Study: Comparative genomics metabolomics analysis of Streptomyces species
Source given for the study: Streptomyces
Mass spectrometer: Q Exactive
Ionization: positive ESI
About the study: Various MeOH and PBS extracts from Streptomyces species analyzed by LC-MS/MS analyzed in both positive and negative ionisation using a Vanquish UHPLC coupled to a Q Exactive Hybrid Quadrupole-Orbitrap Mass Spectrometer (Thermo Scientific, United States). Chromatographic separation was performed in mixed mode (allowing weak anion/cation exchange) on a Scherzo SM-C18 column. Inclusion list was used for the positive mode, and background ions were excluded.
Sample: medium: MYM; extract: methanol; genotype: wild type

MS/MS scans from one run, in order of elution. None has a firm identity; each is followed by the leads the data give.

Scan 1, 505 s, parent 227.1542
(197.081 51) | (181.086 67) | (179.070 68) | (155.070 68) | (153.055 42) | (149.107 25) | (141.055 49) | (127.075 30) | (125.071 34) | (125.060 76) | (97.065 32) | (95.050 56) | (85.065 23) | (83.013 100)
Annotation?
Ion formula probably C15H19N2+. The call may need more than this one scan. Some main peaks are unassigned, so the spectrum may be mixed.

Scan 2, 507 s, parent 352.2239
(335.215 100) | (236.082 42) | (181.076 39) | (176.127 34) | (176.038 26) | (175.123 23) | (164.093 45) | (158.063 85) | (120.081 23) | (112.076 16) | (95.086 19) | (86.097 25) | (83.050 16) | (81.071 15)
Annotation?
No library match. Formula: undetermined. Fragments with one fitting formula: 164.093 C7H10N5+, 120.081 C8H10N+, 112.076 C6H10NO+, 95.086 C7H11+, 86.097 C5H12N+, 83.050 C5H7O+, 81.071 C6H9+. Possible markers: 120.081 (phenylalanine immonium), 86.097 (leucine or isoleucine immonium).

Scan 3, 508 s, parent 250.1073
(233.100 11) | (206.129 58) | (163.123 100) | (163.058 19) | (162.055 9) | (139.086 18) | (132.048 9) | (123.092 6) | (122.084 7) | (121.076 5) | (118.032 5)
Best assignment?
Ion formula probably C13H16NO4+. This ion alone may not settle the call. Some main peaks are unassigned, so the spectrum may be mixed.

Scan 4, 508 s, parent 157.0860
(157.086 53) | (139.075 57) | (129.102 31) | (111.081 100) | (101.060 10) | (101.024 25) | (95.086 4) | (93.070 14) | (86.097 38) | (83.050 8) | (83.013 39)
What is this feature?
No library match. Formula: undetermined. Neutral losses: H2O to 139.075, CH2O2 to 111.081, C4H8 to 101.024, CH2O2 + H2O to 93.070. Fragments with one fitting formula: 111.081 C7H11O+, 101.060 C5H9O2+, 101.024 C4H5O3+, 93.070 C7H9+, 83.050 C5H7O+, 83.013 C4H3O2+.

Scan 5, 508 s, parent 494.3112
(395.241 11) | (221.137 41) | (220.133 42) "C13H18NO2+" | (207.121 17) | (206.118 22) "C12H16NO2+" | (189.111 72) | (188.107 100) "C12H14NO+" | (177.110 49) | (176.107 71) "C11H14NO+" | (162.091 12) | (108.089 12) | (107.086 28) "C8H11+" | (95.086 16) "C7H11+" | (93.070 13) "C7H9+"
Best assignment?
C27H44NO7+; most likely C27H43NO7 as [M+H]+. No structure assigned. This scan alone may not settle the call.

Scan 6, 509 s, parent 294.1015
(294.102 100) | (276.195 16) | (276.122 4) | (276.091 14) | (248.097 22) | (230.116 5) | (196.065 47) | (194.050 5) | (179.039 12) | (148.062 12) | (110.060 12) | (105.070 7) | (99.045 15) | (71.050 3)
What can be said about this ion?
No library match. Formula: undetermined. Neutral losses: H2O to 276.091, CH2O2 to 248.097. Fragments with one fitting formula: 148.062 C6H6N5+, 110.060 C6H8NO+, 105.070 C8H9+, 99.045 C5H7O2+, 71.050 C4H7O+.

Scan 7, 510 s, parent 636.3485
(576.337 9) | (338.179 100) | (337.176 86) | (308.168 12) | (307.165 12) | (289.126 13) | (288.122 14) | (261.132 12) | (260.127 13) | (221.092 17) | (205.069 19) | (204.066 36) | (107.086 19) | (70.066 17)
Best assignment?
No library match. Ranked ion formulas (unconfirmed): C28H56NNaO11P+ 0.18. Fragments with one fitting formula: 107.086 C8H11+.

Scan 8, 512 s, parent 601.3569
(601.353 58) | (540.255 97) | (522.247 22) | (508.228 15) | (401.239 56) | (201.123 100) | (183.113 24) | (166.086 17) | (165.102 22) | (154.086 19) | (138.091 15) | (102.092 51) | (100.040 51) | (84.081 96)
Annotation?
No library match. Formula: undetermined. Fragments with one fitting formula: 165.102 C9H13N2O+, 154.086 C8H12NO2+, 138.091 C8H12NO+, 102.092 C5H12NO+, 100.040 C4H6NO2+, 84.081 C5H10N+. Possible markers: 84.081 (lysine or pipecolate immonium).

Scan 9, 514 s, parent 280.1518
(280.152 100) "precursor" | (262.191 2) | (262.110 1) | (250.141 15) "C12H21NNaO3+" | (220.131 10) "C11H19NNaO2+" | (220.060 1) | (214.106 1) "C8H17NNaO4+" | (196.065 1) | (152.057 1) | (144.081 1) "C10H10N+"
Best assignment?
Ion formula probably C13H23NNaO4+.

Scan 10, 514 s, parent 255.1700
(239.082 4) | (229.133 9) | (229.097 20) | (211.087 28) | (184.076 5) | (172.039 9) | (169.075 10) | (140.071 5) "C7H10NO2+" | (120.081 7) "C8H10N+" | (105.070 5) "C8H9+" | (95.086 7) "C7H11+" | (88.040 7) "C3H6NO2+" | (86.097 100) "C5H12N+" | (82.066 23) "C5H8N+"
What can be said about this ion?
Composition C13H23N2O3+; not identified further. Likely class: Carboxylic acids and derivatives. This scan alone may not settle the call.

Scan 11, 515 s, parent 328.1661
(300.171 79) "C17H22N3O2+" | (266.259 100) | (264.157 20) | (254.223 69) | (229.097 34) "C13H13N2O2+" | (215.082 59) "C12H11N2O2+" | (183.092 22) "C12H11N2+" | (169.076 29) "C11H9N2+" | (168.081 18) "C12H10N+" | (156.081 31) "C11H10N+" | (130.065 14) "C9H8N+" | (86.097 23) "C5H12N+" | (72.081 14) "C4H10N+" | (70.066 19) "C4H8N+"
Best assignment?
C18H22N3O3+; most likely C18H21N3O3 as [M+H]+. No structure assigned. This scan alone may not settle the call.

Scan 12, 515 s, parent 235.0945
(235.093 100) "precursor" | (217.158 12) | (149.096 23) "C10H13O+" | (147.117 11) | (147.064 15) | (133.101 17) "C10H13+" | (123.044 15) "C7H7O2+" | (121.101 12) "C9H13+" | (119.086 17) "C9H11+" | (107.086 15) "C8H11+" | (105.070 17) "C8H9+" | (93.070 12) "C7H9+" | (91.055 10) "C7H7+" | (81.070 12) "C6H9+"
Identity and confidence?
Ion formula probably C11H16NaO4+. This ion alone may not settle the call.

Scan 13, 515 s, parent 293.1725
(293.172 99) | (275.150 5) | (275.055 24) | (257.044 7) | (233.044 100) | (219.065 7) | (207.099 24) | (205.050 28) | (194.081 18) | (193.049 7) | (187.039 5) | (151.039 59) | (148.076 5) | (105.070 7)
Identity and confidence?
Ion formula probably C15H26NaO4+. This scan alone may not settle the call.

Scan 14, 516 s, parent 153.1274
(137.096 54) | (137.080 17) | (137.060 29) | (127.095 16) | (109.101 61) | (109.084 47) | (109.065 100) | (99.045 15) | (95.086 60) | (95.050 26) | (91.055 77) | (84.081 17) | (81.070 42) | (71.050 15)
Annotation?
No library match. Formula: undetermined. Fragments with one fitting formula: 137.096 C9H13O+, 109.101 C8H13+, 109.065 C7H9O+, 95.086 C7H11+, 95.050 C6H7O+, 84.081 C5H10N+, 81.070 C6H9+, 71.050 C4H7O+. Possible markers: 84.081 (lysine or pipecolate immonium).

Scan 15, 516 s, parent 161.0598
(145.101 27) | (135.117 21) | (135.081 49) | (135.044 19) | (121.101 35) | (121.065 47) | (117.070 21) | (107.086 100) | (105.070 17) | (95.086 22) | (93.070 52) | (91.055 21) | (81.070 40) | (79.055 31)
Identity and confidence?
Composition C10H9O2+; not identified further. Some main peaks are unassigned, so the spectrum may be mixed.

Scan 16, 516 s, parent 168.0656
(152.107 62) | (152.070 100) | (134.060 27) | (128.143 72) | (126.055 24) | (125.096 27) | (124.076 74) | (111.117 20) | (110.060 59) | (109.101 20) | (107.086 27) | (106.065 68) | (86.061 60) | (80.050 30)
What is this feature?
Composition C8H10NO3+; not identified further.

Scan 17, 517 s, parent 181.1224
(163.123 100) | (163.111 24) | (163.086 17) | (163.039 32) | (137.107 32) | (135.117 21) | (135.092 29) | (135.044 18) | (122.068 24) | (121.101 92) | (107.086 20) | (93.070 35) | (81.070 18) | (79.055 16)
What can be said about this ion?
C11H17O2+; most likely C11H16O2 as [M+H]+. No structure assigned.

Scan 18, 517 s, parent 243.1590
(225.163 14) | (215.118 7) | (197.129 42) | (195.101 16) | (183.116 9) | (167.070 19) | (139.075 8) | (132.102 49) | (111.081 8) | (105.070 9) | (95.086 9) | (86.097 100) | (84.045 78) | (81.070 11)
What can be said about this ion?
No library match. Formula: undetermined. Fragments with one fitting formula: 111.081 C7H11O+, 95.086 C7H11+, 86.097 C5H12N+, 81.070 C6H9+. Possible markers: 86.097 (leucine or isoleucine immonium).

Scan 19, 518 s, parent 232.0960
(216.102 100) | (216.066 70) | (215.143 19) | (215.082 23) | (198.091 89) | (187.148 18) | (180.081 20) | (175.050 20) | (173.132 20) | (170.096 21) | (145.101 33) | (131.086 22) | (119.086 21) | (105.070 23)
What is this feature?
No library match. Formula: undetermined. Fragments with one fitting formula: 170.096 C12H12N+, 145.101 C11H13+, 131.086 C10H11+, 119.086 C9H11+, 105.070 C8H9+.

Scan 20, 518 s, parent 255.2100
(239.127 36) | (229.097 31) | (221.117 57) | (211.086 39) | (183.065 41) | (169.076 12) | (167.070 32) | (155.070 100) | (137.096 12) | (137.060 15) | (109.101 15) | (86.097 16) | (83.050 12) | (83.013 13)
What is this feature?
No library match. Formula: undetermined. Fragments with one fitting formula: 109.101 C8H13+.

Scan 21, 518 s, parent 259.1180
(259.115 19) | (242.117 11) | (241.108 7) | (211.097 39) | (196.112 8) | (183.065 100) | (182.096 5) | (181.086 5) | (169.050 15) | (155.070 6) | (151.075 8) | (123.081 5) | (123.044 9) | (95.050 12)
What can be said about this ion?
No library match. Ranked ion formulas (unconfirmed): C12H19O6+ 0.90. The first would be C12H18O6 as [M+H]+. If C12H19O6+: fragments: 241.108 C12H17O5+, 211.097 C11H15O4+, 183.065 C9H11O4+, 181.086 C10H13O3+, 169.050 C8H9O4+, 155.070 C8H11O3+, 151.075 C9H11O2+, 123.081 C8H11O+, 123.044 C7H7O2+, 95.050 C6H7O+.

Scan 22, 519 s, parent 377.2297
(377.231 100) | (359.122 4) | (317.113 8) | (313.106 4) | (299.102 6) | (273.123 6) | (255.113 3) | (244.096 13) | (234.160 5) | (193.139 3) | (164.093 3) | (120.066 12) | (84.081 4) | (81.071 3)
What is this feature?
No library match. Formula: undetermined. Fragments with one fitting formula: 164.093 C7H10N5+, 120.066 C4H10NO3+, 84.081 C5H10N+, 81.071 C6H9+. Possible markers: 84.081 (lysine or pipecolate immonium).

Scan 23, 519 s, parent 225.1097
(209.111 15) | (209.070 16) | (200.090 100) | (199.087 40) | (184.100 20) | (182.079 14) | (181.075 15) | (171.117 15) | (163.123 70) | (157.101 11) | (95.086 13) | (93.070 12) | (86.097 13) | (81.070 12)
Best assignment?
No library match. Formula: undetermined. Fragments with one fitting formula: 95.086 C7H11+, 86.097 C5H12N+, 81.070 C6H9+.

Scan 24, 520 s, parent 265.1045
(249.124 58) | (223.086 79) | (221.129 55) | (208.043 100) | (194.137 53) | (145.101 57) "C11H13+" | (135.081 53) "C9H11O+" | (119.086 65) "C9H11+" | (107.086 74) "C8H11+" | (105.070 62) "C8H9+" | (95.086 58) "C7H11+" | (95.050 83) "C6H7O+" | (93.070 52) "C7H9+" | (81.070 62) "C6H9+"
What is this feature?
Composition C12H18NaO5+; not identified further. This ion alone may not settle the call.

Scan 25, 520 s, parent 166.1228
(153.042 34) | (151.075 17) | (150.091 100) "C9H12NO+" | (150.055 39) | (140.107 54) "C8H14NO+" | (126.055 16) | (122.105 17) | (122.097 58) "C8H12N+" | (109.101 34) "C8H13+" | (108.089 26) | (108.081 22) "C7H10N+" | (95.086 24) "C7H11+" | (84.045 34) "C4H6NO+" | (81.070 21) "C6H9+"
What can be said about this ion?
Ion formula probably C10H16NO+.

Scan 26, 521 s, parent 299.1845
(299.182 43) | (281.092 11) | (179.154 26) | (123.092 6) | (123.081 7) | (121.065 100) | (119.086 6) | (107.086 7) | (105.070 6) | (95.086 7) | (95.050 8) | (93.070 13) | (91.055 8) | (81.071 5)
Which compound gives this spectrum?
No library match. Ranked ion formulas (unconfirmed): C16H27O5+ 0.17. Fragments with one fitting formula: 123.092 C7H11N2+, 123.081 C8H11O+, 121.065 C8H9O+, 119.086 C9H11+, 107.086 C8H11+, 105.070 C8H9+, 95.086 C7H11+, 95.050 C6H7O+, 93.070 C7H9+, 91.055 C7H7+, 81.071 C6H9+.

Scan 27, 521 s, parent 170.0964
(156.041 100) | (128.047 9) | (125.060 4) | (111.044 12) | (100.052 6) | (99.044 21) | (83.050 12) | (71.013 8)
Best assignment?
Ion formula probably C12H12N+. Possibly formed in the source. Some main peaks are unassigned, so the spectrum may be mixed.

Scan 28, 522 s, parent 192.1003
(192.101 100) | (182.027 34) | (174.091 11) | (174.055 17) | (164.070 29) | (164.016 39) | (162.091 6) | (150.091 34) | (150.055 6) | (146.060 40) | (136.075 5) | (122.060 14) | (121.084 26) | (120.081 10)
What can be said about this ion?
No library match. Formula: undetermined. Neutral losses: H2O to 174.091, C2H4 to 164.070, C2H2O to 150.091, C2H6O to 146.060. Fragments with one fitting formula: 150.091 C9H12NO+, 146.060 C9H8NO+, 122.060 C7H8NO+, 120.081 C8H10N+. Possible markers: 120.081 (phenylalanine immonium).

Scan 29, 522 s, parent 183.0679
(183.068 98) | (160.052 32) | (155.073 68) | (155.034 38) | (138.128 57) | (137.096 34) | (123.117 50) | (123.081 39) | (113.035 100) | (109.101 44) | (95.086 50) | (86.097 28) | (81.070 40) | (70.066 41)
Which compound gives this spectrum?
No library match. Formula: undetermined. Neutral losses: CO to 155.073. Fragments with one fitting formula: 95.086 C7H11+, 81.070 C6H9+, 70.066 C4H8N+. Possible markers: 70.066 (proline immonium).
